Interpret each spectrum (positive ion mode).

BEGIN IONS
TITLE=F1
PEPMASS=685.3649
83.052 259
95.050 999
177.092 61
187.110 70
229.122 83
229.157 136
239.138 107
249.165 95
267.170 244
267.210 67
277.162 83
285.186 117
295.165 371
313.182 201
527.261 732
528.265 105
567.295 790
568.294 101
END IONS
Tentative composition C37H53N2O10+. Another ion of the same compound would help confirm this. (p = 0.72). tR 6.9 min.

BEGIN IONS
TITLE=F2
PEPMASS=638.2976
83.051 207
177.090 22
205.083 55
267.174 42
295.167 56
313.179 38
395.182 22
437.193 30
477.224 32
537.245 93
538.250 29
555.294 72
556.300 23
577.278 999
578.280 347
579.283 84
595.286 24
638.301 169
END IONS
Ion C35H44NO10+, likely [M+H]+ of C35H43NO10; structure open. A better scan would help confirm this. (p = 0.72). tR 6.6 min.
Ranked candidates for C35H43NO10 [M+H]+: C=C(C)C1C=CC(OC(=O)c2cccnc2)C23COC(C)(C(=O)C4(OC(C)=O)CC(C)C(OC(=O)CC)C4C2OC(=O)CCC)C13 (0.07); C=C(C)C1C=CC(OC(=O)c2ccccn2)C23COC(C)(C(=O)C4(OC(C)=O)CC(C)C(OC(=O)CC)C4C2OC(=O)CCC)C13 (0.03); C=C(C)C1C=CC(OC(=O)c2cccnc2)C23COC(C)(C(=O)C4(OC(C)=O)CC(C)C(OC(=O)CCC)C4C2OC(=O)CC)C13 (0.03); C=C(C)C1C=CC(OC(=O)c2ccccn2)C23COC(C)(C(=O)C4(OC(C)=O)CC(C)C(OC(=O)CCC)C4C2OC(=O)CC)C13 (0.03); not listed (0.84)

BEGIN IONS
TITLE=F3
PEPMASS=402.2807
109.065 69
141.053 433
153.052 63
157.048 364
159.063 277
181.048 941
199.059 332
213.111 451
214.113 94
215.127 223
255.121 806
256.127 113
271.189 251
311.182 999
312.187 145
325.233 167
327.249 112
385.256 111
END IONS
Precursor loses NH3 to 385.256, C2H5NO2 to 327.249. tR 7.6 min.

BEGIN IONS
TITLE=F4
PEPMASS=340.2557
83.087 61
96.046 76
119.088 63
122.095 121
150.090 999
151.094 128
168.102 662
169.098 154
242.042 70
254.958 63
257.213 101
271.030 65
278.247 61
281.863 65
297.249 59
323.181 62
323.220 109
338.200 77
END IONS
By mass alone: 83.087 C6H11+. Tentative formulas, best first: C18H34N3O3+ (score 0.47, explains 67%). tR 6.4 min.

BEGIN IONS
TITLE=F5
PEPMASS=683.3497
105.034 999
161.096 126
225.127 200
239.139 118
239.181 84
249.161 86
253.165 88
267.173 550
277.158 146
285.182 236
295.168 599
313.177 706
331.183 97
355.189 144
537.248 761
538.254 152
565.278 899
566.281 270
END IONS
Unknown. tR 6.5 min.

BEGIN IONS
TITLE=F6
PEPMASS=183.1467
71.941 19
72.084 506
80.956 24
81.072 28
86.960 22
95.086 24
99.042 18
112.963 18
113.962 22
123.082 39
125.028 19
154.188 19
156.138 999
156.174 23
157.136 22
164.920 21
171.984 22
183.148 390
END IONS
Ion C10H19N2O+, likely [M+H]+ of C10H18N2O; structure open. A better scan would help confirm this. (p = 0.87). tR 6.6 min.

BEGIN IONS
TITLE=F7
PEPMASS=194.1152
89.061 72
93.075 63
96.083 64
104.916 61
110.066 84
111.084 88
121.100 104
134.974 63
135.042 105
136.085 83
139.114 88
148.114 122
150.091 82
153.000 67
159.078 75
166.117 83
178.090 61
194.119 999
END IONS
Precursor loses H2O + NH3 to 159.078, C3H9N to 135.042. By mass alone: 89.061 C4H9O2+. tR 6.5 min.

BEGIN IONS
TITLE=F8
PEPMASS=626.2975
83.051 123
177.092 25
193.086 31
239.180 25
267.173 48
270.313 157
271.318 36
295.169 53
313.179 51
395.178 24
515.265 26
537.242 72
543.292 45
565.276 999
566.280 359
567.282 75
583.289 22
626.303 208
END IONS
Tentative formulas, best first: C34H44NO10+ (score 0.08, explains 90%). tR 6.4 min.

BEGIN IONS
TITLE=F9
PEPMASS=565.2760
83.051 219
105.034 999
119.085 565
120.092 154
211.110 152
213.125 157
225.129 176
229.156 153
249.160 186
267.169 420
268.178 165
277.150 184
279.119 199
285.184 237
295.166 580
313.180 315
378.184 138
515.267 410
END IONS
By mass alone: 83.051 C5H7O+. Tentative formulas, best first: C28H41N2O10+ (score 0.26, explains 100%). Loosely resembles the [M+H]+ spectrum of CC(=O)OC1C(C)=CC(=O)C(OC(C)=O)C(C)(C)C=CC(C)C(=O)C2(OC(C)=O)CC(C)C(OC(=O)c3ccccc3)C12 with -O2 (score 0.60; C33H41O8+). tR 6.6 min.

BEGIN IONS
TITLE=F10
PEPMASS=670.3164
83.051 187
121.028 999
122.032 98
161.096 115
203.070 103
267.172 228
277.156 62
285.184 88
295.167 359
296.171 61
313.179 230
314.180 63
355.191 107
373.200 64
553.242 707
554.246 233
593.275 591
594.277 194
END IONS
Tentative composition C36H48NO11+. A better scan would help confirm this. (p = 0.74). tR 7.5 min.

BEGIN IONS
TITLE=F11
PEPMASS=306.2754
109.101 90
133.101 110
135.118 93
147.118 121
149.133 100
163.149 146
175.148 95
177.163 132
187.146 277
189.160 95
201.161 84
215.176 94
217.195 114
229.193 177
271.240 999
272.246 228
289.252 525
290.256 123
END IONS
Precursor loses H2O + NH3 to 271.240. Fragment formulas: 289.252 C20H33O+, 271.240 C20H31+. Ion C20H36NO+, likely [M+NH4]+ of C20H32O; structure open. (p = 0.77). tR 7.9 min.

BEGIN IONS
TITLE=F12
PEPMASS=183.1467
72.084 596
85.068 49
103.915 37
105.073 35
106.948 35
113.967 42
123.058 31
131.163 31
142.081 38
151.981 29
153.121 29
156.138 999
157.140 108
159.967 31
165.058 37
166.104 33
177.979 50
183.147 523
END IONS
Ion C10H19N2O+, likely [M+H]+ of C10H18N2O; structure open. A better scan would help confirm this. (p = 0.77). tR 7.1 min.

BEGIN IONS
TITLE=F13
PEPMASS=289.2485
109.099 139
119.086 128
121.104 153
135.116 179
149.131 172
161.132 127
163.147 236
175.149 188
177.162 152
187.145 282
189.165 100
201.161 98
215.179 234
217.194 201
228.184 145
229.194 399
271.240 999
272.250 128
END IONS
Precursor loses H2O to 271.240. Tentative formulas, best first: C18H34NaO+ (score 0.13, explains 75%). tR 7.8 min.

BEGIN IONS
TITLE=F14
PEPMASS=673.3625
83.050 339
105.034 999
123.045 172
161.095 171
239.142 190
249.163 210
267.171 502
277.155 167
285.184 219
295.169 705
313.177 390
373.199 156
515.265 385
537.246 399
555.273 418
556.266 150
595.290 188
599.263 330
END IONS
Tentative composition C36H53N2O10+. Another ion of the same compound would help confirm this. (p = 0.59). tR 7.0 min.

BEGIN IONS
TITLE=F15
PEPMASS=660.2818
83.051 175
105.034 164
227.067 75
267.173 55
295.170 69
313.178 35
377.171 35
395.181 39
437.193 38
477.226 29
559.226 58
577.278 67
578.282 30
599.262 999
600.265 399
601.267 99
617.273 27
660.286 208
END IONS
Ion C35H43NNaO10+, likely [M+Na]+ of C35H43NO10; structure open. A better scan would help confirm this. (p = 0.78). tR 6.8 min.
Ranked candidates for C35H43NO10 [M+Na]+: C=C(C)C1C=CC(OC(=O)c2ccccn2)C23COC(C)(C(=O)C4(OC(C)=O)CC(C)C(OC(=O)CCC)C4C2OC(=O)CC)C13 (0.08); C=C(C)C1C=CC(OC(=O)c2ccccn2)C23COC(C)(C(=O)C4(OC(C)=O)CC(C)C(OC(=O)CC)C4C2OC(=O)CCC)C13 (0.07); not listed (0.85)

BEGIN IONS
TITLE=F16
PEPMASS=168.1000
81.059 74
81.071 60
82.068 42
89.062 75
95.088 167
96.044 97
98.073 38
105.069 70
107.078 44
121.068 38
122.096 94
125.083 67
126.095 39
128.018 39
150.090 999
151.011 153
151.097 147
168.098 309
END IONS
Precursor loses H2O to 150.090. Assigned ions: 150.090 C9H12NO+, 122.096 C8H12N+, 105.069 C8H9+, 96.044 C5H6NO+, 81.071 C6H9+. Tentative composition C9H14NO2+. (p = 0.68). tR 6.4 min.

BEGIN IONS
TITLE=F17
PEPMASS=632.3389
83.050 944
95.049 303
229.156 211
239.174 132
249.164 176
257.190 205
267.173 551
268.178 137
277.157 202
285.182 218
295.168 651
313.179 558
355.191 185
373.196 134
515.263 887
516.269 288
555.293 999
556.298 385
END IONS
Tentatively CC=C(C)C(=O)OC1C(C)C(=O)C23CC(C)C(OC(C)=O)C2(C=C(C)C(OC(C)=O)C(OC(=O)C(C)=CC)C2C1C2(C)C)O3 or a related isomer (C34H46O10, [M+NH4]+). (p = 0.50). tR 6.5 min.

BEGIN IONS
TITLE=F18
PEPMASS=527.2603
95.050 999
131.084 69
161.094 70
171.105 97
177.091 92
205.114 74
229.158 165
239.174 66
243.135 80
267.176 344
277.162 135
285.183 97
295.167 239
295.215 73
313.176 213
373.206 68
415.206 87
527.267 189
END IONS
Tentative formulas, best first: C25H39N2O10+ (score 0.09, explains 93%). tR 7.0 min.

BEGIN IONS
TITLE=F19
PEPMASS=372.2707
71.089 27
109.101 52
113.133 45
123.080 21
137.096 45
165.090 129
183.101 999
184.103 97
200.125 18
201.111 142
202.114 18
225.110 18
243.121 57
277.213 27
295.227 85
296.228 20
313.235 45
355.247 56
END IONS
By mass alone: 109.101 C8H13+. Tentative formulas, best first: C20H38NO5+ (score 0.34, explains 79%). tR 6.3 min.

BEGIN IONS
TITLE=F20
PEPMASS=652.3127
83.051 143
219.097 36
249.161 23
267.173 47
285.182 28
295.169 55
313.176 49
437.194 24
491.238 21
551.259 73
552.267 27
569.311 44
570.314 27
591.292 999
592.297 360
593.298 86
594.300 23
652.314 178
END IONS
Tentative composition C36H46NO10+. Likely class: Carboxylic acids and derivatives. A better scan would help confirm this. (p = 0.88). tR 7.7 min.

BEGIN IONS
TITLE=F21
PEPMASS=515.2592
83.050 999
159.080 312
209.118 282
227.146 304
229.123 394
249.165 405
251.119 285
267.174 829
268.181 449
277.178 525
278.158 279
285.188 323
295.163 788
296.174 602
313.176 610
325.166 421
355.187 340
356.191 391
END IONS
Tentative composition C29H39O8+. A better scan would help confirm this. (p = 0.76). tR 7.0 min.

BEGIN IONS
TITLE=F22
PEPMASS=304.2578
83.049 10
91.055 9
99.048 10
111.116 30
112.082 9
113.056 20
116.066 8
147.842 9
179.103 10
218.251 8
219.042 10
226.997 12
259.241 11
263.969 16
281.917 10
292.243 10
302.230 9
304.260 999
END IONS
Tentative composition C18H35NNaO+. Another ion of the same compound would help confirm this. tR 7.4 min.

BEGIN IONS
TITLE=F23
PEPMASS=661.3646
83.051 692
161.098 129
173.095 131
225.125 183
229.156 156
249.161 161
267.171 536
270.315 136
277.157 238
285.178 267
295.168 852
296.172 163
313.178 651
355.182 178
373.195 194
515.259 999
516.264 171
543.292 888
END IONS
Tentative composition C35H53N2O10+. Another ion of the same compound would help confirm this. (p = 0.55). tR 6.3 min.

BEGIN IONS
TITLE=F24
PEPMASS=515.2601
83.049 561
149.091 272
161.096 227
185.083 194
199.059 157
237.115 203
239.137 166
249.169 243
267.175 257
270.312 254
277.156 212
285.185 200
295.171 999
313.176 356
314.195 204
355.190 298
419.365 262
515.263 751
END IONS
Tentative composition C29H39O8+. A better scan would help confirm this. (p = 0.79). tR 6.3 min.

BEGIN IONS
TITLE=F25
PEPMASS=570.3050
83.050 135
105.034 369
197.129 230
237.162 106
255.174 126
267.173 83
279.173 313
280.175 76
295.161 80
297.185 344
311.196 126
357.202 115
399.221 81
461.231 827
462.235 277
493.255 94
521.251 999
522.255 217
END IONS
Ion C32H44NO8+, likely [M+NH4]+ of C32H40O8; structure open. A better scan would help confirm this. (p = 0.74). tR 7.7 min.

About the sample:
Source given for the study: eudicotyledons
Instrument: Maxis II q-TOF
Preparation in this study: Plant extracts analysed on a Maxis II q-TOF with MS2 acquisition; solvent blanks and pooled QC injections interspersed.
Material: stem
Data set: Various plant parts
Keywords: Euphorbia, LC-MS
